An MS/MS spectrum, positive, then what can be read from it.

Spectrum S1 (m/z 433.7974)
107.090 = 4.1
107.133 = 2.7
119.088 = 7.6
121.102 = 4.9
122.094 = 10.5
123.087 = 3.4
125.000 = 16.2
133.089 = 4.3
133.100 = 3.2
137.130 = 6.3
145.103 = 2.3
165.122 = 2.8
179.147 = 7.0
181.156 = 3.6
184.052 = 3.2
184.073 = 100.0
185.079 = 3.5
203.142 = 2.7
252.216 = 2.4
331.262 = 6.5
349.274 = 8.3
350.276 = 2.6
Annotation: Reads as multiply charged ion. This ion alone may not settle the call. RT 2.9 min. Energy setting: 20.

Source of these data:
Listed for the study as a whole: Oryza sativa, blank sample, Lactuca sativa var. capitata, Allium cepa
Acquired on: Waters Xevo G2 Q-Tof
Run details: organism: Momordica charantia var. pavel; cultivar: Hakujugemu; tissue: leaf, stem; growth med: soil (promix and vermiculite)
Study: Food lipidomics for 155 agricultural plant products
